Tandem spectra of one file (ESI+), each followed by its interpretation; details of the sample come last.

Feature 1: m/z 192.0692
peak(56.0498, 777) C3H6N+;
peak(61.0109, 443) C2H5S+;
peak(84.9598, 154);
peak(98.0601, 801) C5H8NO+ (loss of C2H6O2S);
peak(104.0529, 1000) C4H10NS+ (loss of C3H4O3);
peak(105.0699, 159);
peak(128.0191, 298);
peak(133.0317, 366) C5H9O2S+ from *C(CCSC)C(=O)O;
peak(133.9661, 209);
peak(144.0656, 840) C6H10NO3+ (loss of CH4S);
peak(146.0271, 185) C5H8NO2S+ (loss of C2H6O);
peak(146.0602, 896);
peak(146.0964, 244);
peak(150.0582, 445) C5H12NO2S+ (loss of C2H2O)
Annotation: Likely N-acetyl-dl-methionine, CSCCC(NC(C)=O)C(=O)O (C7H13NO3S, [M+H]+). Class: Carboxylic acids and derivatives. (p = 0.86). tR 1.9 min.
Structure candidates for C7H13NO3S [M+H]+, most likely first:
  N-acetyl-dl-methionine, CSCCC(NC(C)=O)C(=O)O: 86%
  none of these: 14%

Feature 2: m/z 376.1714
peak(70.0288, 114) C3H4NO+;
peak(70.0652, 386) C4H8N+;
peak(72.0808, 231) C4H10N+;
peak(84.0444, 770) C4H6NO+;
peak(86.0964, 1000) C5H12N+;
peak(88.0392, 383) C3H6NO2+;
peak(102.0550, 417) C4H8NO2+;
peak(132.1020, 312) C6H14NO2+;
peak(181.0607, 245) C8H9N2O3+;
peak(199.0713, 132) C8H11N2O4+;
peak(201.1235, 118) C9H17N2O3+;
peak(217.0819, 491) C8H13N2O5+;
peak(245.0763, 570) C9H13N2O6+;
peak(247.1290, 178) C10H19N2O5+
Annotation: Tentatively Asp-Glu-Leu, CC(C)CC(NC(=O)C(CCC(=O)O)NC(=O)C(N)CC(=O)O)C(=O)O or a related isomer (C15H25N3O8, [M+H]+). (p = 0.50). tR 1.9 min.
Structure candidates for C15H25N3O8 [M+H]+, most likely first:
  Asp-Glu-Ile, CCC(C)C(NC(=O)C(CCC(=O)O)NC(=O)C(N)CC(=O)O)C(=O)O: 9%
  Asp-Glu-Leu, CC(C)CC(NC(=O)C(CCC(=O)O)NC(=O)C(N)CC(=O)O)C(=O)O: 8%
  none of these: 83%

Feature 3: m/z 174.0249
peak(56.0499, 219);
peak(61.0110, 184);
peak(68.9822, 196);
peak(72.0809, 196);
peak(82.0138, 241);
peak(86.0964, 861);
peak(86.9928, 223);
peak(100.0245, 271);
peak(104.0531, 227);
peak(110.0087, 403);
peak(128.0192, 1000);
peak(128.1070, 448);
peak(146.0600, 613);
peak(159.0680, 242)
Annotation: Neutral losses: CH2O2 to 128.0192, CH2O2 + H2O to 110.0087, C2H2O3 to 100.0245. tR 1.9 min.

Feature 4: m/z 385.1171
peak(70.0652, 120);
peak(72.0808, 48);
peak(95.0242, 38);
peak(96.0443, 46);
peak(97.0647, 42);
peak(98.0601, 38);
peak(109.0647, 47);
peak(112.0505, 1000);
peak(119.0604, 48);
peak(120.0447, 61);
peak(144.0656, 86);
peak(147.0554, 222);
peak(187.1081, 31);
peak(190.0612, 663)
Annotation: Ranked ion formulas (unconfirmed): C15H21N4O6S+ 0.48. Fragments with one fitting formula: 144.0656 C6H10NO3+, 112.0505 C4H6N3O+, 70.0652 C4H8N+. tR 2.0 min.

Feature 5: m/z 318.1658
peak(70.0652, 104) C4H8N+;
peak(72.0808, 225) C4H10N+;
peak(84.0444, 169) C4H6NO+;
peak(86.0964, 1000) C5H12N+;
peak(102.0550, 92) C4H8NO2+;
peak(132.1019, 142) C6H14NO2+;
peak(141.0658, 91) C6H9N2O2+;
peak(143.1180, 80) C7H15N2O+;
peak(159.0763, 102) C6H11N2O3+;
peak(173.1286, 129) C8H17N2O2+;
peak(187.0715, 122) C7H11N2O4+;
peak(189.1234, 134) C8H17N2O3+;
peak(201.1236, 129) C9H17N2O3+;
peak(229.1183, 90) C10H17N2O4+ (loss of C3H7NO2)
Annotation: Tentatively Ile-Asp-Ala, CCC(C)C(N)C(=O)NC(CC(=O)O)C(=O)NC(C)C(=O)O or a related isomer (C13H23N3O6, [M+H]+). (p = 0.52). tR 2.0 min.
Structure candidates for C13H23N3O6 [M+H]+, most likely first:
  Ile-Asp-Ala, CCC(C)C(N)C(=O)NC(CC(=O)O)C(=O)NC(C)C(=O)O: 43%
  Leu-Asp-Ala, CC(C)CC(N)C(=O)NC(CC(=O)O)C(=O)NC(C)C(=O)O: 9%
  none of these: 48%

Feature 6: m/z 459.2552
peak(70.0652, 1000) C4H8N+;
peak(71.0685, 73);
peak(72.0808, 312) C4H10N+;
peak(83.0604, 80) C4H7N2+;
peak(84.0444, 327) C4H6NO+;
peak(86.0964, 411) C5H12N+;
peak(89.0709, 88) C3H9N2O+;
peak(101.0709, 127) C4H9N2O+;
peak(200.1030, 84) C8H14N3O3+;
peak(217.1183, 182) C9H17N2O4+;
peak(242.1497, 113) C11H20N3O3+;
peak(243.1339, 84) C11H19N2O4+;
peak(245.1121, 101) C8H15N5O4+•;
peak(260.1605, 141) C11H22N3O4+
Annotation: Ion C19H35N6O7+, likely [M+H]+ of C19H34N6O7; structure open. (p = 0.88). tR 2.0 min.

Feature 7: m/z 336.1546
peak(69.0700, 72) C5H9+;
peak(70.0652, 1000) C4H8N+;
peak(72.0809, 105) C4H10N+;
peak(84.0445, 78) C4H6NO+;
peak(84.0808, 76) C5H10N+;
peak(86.0964, 641) C5H12N+;
peak(116.0707, 389) C5H10NO2+;
peak(127.0866, 258) C6H11N2O+;
peak(136.0758, 268) C8H10NO+;
peak(155.0814, 153) C7H11N2O2+;
peak(173.0922, 78) C7H13N2O3+;
peak(193.0974, 104) C10H13N2O2+;
peak(217.1005, 74);
peak(336.1554, 93) precursor
Annotation: [M+H]+ of C16H21N3O5; probably Gly-Tyr-Pro, NCC(=O)NC(Cc1ccc(O)cc1)C(=O)N1CCCC1C(=O)O or a near isomer. Class: Carboxylic acids and derivatives. (p = 0.76). tR 2.0 min.
Structure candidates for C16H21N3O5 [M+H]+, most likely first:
  Gly-Tyr-Pro, NCC(=O)NC(Cc1ccc(O)cc1)C(=O)N1CCCC1C(=O)O: 76%
  none of these: 24%

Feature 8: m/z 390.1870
peak(70.0652, 88) C4H8N+;
peak(72.0808, 58) C4H10N+;
peak(84.0444, 459) C4H6NO+;
peak(86.0964, 1000) C5H12N+;
peak(102.0550, 157) C4H8NO2+;
peak(130.0500, 75) C5H8NO3+;
peak(132.1020, 179) C6H14NO2+;
peak(148.0604, 106) C5H10NO4+;
peak(197.1285, 50) C10H17N2O2+;
peak(241.0814, 56) C10H13N2O5+;
peak(243.1339, 189) C11H19N2O4+;
peak(259.0914, 50);
peak(261.1446, 208) C11H21N2O5+;
peak(390.1866, 63) precursor
Annotation: Tentatively Leu-Glu-Glu, CC(C)CC(N)C(=O)NC(CCC(=O)O)C(=O)NC(CCC(=O)O)C(=O)O or a related isomer (C16H27N3O8, [M+H]+). Class: Polypeptides. (p = 0.52). tR 2.0 min.
Structure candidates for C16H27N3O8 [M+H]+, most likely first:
  Leu-Glu-Glu, CC(C)CC(N)C(=O)NC(CCC(=O)O)C(=O)NC(CCC(=O)O)C(=O)O: 40%
  Ile-Glu-Glu, CCC(C)C(N)C(=O)NC(CCC(=O)O)C(=O)NC(CCC(=O)O)C(=O)O: 6%
  none of these: 54%

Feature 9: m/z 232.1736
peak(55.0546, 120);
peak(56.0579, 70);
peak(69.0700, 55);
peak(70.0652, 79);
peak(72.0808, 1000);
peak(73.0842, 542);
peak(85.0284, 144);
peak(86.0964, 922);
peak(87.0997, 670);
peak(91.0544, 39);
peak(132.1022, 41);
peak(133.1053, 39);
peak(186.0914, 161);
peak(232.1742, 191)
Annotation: Tentatively ValylIsoleucine, CCC(C)C(NC(=O)C(N)C(C)C)C(=O)O or a related isomer (C11H22N2O3, [M+H]+). Class: Carboxylic acids and derivatives. What was isolated is the M+1 isotope of that ion. (p = 0.51). tR 2.0 min.

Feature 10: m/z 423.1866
peak(70.0652, 728) C4H8N+;
peak(72.0809, 125) C4H10N+;
peak(83.0604, 120) C4H7N2+;
peak(84.0444, 527) C4H6NO+;
peak(86.0964, 335) C5H12N+;
peak(102.0547, 99) C4H8NO2+;
peak(110.0713, 349) C5H8N3+;
peak(120.0808, 1000) C8H10N+;
peak(130.0499, 298) C5H8NO3+;
peak(136.0757, 277) C8H10NO+;
peak(147.0764, 429) C5H11N2O3+;
peak(166.0859, 100) C9H12NO2+;
peak(173.0921, 443) C7H13N2O3+;
peak(294.1453, 111) C14H20N3O4+
Annotation: Ion C19H27N4O7+, likely [M+H]+ of C19H26N4O7; structure open. (p = 0.97). tR 2.0 min.
Structure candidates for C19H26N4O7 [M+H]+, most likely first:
  Glu-Phe-Gln, NC(=O)CCC(NC(=O)C(Cc1ccccc1)NC(=O)C(N)CCC(=O)O)C(=O)O: 7%
  Phe-Glu-Gln, NC(=O)CCC(NC(=O)C(CCC(=O)O)NC(=O)C(N)Cc1ccccc1)C(=O)O: 6%
  none of these: 87%

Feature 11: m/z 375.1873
peak(70.0652, 159) C4H8N+;
peak(72.0808, 734) C4H10N+;
peak(74.0601, 115) C3H8NO+;
peak(83.0604, 99) C4H7N2+;
peak(84.0444, 319) C4H6NO+;
peak(86.0964, 1000) C5H12N+;
peak(87.0553, 120) C3H7N2O+;
peak(88.0393, 126) C3H6NO2+;
peak(102.0550, 184) C4H8NO2+;
peak(132.1019, 153) C6H14NO2+;
peak(143.1179, 135) C7H15N2O+;
peak(215.1389, 125) C10H19N2O3+;
peak(244.0927, 237) C9H14N3O5+;
peak(357.1732, 88)
Annotation: Tentatively Asn-Glu-Ile, CCC(C)C(NC(=O)C(CCC(=O)O)NC(=O)C(N)CC(N)=O)C(=O)O or a related isomer (C15H26N4O7, [M+H]+). (p = 0.52). tR 2.0 min.
Structure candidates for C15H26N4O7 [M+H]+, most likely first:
  Asn-Glu-Ile, CCC(C)C(NC(=O)C(CCC(=O)O)NC(=O)C(N)CC(N)=O)C(=O)O: 34%
  Asn-Glu-Leu, CC(C)CC(NC(=O)C(CCC(=O)O)NC(=O)C(N)CC(N)=O)C(=O)O: 3%
  none of these: 63%

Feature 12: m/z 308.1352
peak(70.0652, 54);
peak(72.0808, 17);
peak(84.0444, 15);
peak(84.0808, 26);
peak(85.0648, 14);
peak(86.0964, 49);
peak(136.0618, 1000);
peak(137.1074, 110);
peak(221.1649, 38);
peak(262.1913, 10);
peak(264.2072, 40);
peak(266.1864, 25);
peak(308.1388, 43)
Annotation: Ranked ion formulas (unconfirmed): C13H18N5O4+ 0.85. If right, neutral C13H17N5O4, [M+H]+. Assuming C13H18N5O4+: main product ions: 137.1074 C8H13N2+, 136.0618 C5H6N5+, 86.0964 C5H12N+, 70.0652 C4H8N+. tR 2.1 min.

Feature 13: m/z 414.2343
peak(70.0652, 1000) C4H8N+;
peak(72.0809, 110) C4H10N+;
peak(84.0444, 95) C4H6NO+;
peak(86.0964, 308) C5H12N+;
peak(87.0554, 65) C3H7N2O+;
peak(122.0713, 210) C6H8N3+;
peak(136.0619, 67) C5H6N5+;
peak(157.1336, 57) C8H17N2O+;
peak(173.0921, 115) C7H13N2O3+;
peak(187.1078, 213) C8H15N2O3+;
peak(215.1392, 68) C10H19N2O3+;
peak(230.1136, 141) C9H16N3O4+;
peak(244.1292, 139) C10H18N3O4+;
peak(414.2360, 63) precursor
Annotation: Ion C18H32N5O6+, likely [M+H]+ of C18H31N5O6; structure open. (p = 0.89). tR 2.1 min.

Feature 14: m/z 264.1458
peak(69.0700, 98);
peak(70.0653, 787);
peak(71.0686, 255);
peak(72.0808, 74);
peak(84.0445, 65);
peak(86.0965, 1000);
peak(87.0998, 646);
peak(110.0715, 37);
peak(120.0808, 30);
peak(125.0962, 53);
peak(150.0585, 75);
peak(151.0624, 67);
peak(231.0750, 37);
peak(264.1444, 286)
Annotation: Ion formula probably C11H23N2O3S+. What was isolated is the M+1 isotope of that ion. (p = 0.64). tR 2.1 min.

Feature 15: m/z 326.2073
peak(70.0652, 1000) C4H8N+;
peak(86.0964, 179) C5H12N+;
peak(98.0601, 59) C5H8NO+;
peak(116.0707, 143) C5H10NO2+;
peak(183.1494, 140) C10H19N2O+;
peak(211.1443, 239) C11H19N2O2+;
peak(213.1235, 428) C10H17N2O3+;
peak(233.0366, 75);
peak(246.0444, 58);
peak(261.0316, 41);
peak(279.9962, 40);
peak(308.0271, 63);
peak(309.1437, 32);
peak(326.2074, 95) precursor
Annotation: Tentatively Ile-Pro-Pro, CCC(C)C(N)C(=O)N1CCCC1C(=O)N1CCCC1C(=O)O or a related isomer (C16H27N3O4, [M+H]+). Class: Polypeptides. (p = 0.55). tR 2.1 min.
Structure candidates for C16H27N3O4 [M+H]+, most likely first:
  Ile-Pro-Pro, CCC(C)C(N)C(=O)N1CCCC1C(=O)N1CCCC1C(=O)O: 55%
  Leu-Pro-Pro, CC(C)CC(N)C(=O)N1CCCC1C(=O)N1CCCC1C(=O)O: 13%
  none of these: 32%

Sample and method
Organism or sample type: Mus musculus
Instrument: Q Exactive
Sample metadata: method: C8 reverse phase, positive mode, Q Exactive ddMS2; time: 12 days post infection; material: small intestine contents; treatment: Trypanosoma cruzi infection
Data set: Mice GIMap Small-Intestine Positive
Accession: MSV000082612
